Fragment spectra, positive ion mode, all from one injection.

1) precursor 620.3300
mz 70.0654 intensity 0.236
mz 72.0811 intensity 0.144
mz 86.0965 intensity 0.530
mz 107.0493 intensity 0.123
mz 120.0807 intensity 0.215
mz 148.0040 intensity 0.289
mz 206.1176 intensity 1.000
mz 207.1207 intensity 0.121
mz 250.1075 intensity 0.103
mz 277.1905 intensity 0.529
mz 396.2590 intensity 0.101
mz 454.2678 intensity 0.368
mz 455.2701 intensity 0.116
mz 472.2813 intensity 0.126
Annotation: Fragments with one fitting formula: 120.0807 C8H10N+, 107.0493 C7H7O+, 86.0965 C5H12N+, 72.0811 C4H10N+, 70.0654 C4H8N+. Commonly read as 120.0807 (phenylalanine immonium), 86.0965 (leucine or isoleucine immonium), 70.0654 (proline immonium), though other structures fit. Eluted at 3.3 min.

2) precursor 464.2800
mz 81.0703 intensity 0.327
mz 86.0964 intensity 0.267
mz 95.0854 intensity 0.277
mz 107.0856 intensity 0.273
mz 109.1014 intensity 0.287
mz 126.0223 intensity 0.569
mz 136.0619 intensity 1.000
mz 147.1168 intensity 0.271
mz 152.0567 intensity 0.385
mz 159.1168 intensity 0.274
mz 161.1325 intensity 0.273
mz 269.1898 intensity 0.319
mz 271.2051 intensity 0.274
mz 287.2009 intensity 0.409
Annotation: Fragments with one fitting formula: 161.1325 C12H17+, 159.1168 C12H15+, 147.1168 C11H15+, 109.1014 C8H13+, 107.0856 C8H11+, 95.0854 C7H11+, 86.0964 C5H12N+, 81.0703 C6H9+. Commonly read as 86.0964 (leucine or isoleucine immonium), though other structures fit. Eluted at 3.4 min.

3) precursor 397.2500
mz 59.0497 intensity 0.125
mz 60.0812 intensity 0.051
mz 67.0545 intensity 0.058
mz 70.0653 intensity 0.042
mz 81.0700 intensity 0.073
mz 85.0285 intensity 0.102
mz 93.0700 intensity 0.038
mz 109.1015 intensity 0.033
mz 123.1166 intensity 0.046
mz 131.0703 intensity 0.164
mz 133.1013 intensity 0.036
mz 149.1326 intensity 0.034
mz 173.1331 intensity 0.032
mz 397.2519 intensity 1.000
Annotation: Fragments with one fitting formula: 173.1331 C13H17+, 149.1326 C11H17+, 133.1013 C10H13+, 123.1166 C9H15+, 109.1015 C8H13+, 93.0700 C7H9+, 85.0285 C4H5O2+, 81.0700 C6H9+, 70.0653 C4H8N+, 67.0545 C5H7+, 60.0812 C3H10N+, 59.0497 C3H7O+. Commonly read as 85.0285 (the acylcarnitine marker), 70.0653 (proline immonium), though other structures fit. Candidate ion formulas, none certain: C24H33N2O3+ (score 0.16, explains 96%). Eluted at 3.4 min.

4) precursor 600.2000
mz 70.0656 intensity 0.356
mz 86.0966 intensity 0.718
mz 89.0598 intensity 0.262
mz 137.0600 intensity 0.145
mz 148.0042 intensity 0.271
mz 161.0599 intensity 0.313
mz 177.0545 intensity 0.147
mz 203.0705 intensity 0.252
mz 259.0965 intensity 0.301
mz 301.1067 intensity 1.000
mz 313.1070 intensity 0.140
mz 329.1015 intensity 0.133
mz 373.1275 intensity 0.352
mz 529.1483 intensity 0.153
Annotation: Fragments with one fitting formula: 89.0598 C4H9O2+, 86.0966 C5H12N+, 70.0656 C4H8N+. Commonly read as 89.0598 (polyethylene glycol unit), 86.0966 (leucine or isoleucine immonium), 70.0656 (proline immonium), though other structures fit. Eluted at 3.4 min.

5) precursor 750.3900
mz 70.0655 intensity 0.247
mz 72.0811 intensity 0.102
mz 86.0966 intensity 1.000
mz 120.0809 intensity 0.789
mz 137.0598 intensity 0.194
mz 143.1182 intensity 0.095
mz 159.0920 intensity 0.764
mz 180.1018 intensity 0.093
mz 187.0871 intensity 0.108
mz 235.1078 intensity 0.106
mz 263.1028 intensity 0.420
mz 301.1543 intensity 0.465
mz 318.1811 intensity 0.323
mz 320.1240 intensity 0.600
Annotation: Fragments with one fitting formula: 159.0920 C10H11N2+, 143.1182 C7H15N2O+, 120.0809 C8H10N+, 86.0966 C5H12N+, 72.0811 C4H10N+, 70.0655 C4H8N+. Commonly read as 159.0920 (tryptophan immonium), 120.0809 (phenylalanine immonium), 86.0966 (leucine or isoleucine immonium), though other structures fit. Eluted at 3.4 min.

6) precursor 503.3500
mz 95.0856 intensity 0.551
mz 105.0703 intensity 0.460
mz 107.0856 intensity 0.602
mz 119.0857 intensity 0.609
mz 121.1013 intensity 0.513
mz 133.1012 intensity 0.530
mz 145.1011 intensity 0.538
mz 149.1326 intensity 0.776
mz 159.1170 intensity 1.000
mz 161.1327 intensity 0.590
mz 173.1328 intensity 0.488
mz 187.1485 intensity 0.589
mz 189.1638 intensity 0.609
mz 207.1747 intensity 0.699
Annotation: Fragments with one fitting formula: 173.1328 C13H17+, 161.1327 C12H17+, 159.1170 C12H15+, 149.1326 C11H17+, 145.1011 C11H13+, 133.1012 C10H13+, 121.1013 C9H13+, 119.0857 C9H11+, 107.0856 C8H11+, 105.0703 C8H9+, 95.0856 C7H11+. Eluted at 3.7 min.

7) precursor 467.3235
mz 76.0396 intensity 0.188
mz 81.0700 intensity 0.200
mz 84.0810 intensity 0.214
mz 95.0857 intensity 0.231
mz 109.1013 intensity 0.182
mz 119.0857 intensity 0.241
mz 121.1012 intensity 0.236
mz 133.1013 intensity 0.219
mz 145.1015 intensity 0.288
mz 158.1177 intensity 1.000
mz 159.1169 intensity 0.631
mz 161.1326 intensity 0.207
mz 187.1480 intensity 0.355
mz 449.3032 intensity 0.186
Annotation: Fragments with one fitting formula: 161.1326 C12H17+, 159.1169 C12H15+, 145.1015 C11H13+, 133.1013 C10H13+, 121.1012 C9H13+, 119.0857 C9H11+, 109.1013 C8H13+, 95.0857 C7H11+, 84.0810 C5H10N+, 81.0700 C6H9+, 76.0396 C2H6NO2+. Commonly read as 84.0810 (lysine or pipecolate immonium), though other structures fit. Candidate ion formulas, none certain: C24H43N4O5+ (score 0.10, explains 96%). Eluted at 3.7 min.

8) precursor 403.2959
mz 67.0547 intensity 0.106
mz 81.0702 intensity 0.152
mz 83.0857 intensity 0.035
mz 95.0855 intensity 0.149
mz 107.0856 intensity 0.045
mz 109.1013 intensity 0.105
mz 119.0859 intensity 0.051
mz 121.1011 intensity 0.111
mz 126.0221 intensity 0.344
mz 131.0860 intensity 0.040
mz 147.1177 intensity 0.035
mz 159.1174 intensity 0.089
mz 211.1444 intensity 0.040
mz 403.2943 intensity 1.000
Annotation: Candidate ion formulas, none certain: C24H39N2O3+ (score 0.74, explains 97%). Top candidate: [M+H]+ of C24H38N2O3. Under C24H39N2O3+: assigned ions: 211.1444 C11H19N2O2+, 159.1174 C12H15+, 147.1177 C11H15+, 131.0860 C10H11+, 121.1011 C9H13+, 119.0859 C9H11+, 109.1013 C8H13+, 107.0856 C8H11+, 95.0855 C7H11+, 83.0857 C6H11+, 81.0702 C6H9+, 67.0547 C5H7+. Eluted at 4.2 min.

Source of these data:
Source: Mus musculus
Instrument: Q Exactive
Preparation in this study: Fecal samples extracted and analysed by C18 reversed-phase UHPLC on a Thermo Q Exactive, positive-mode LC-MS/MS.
Strain: C57BL/6N
Latitude and longitude as deposited: 42.06 N, 87.67 W
Treatment: sleep disruption
Material: feces
Time: day 2 of sleep disruption
Medium: regular chow diet
Method: C18 RP UHPLC, Q Exactive, positive mode
Project: ONR MouseStudy
Repository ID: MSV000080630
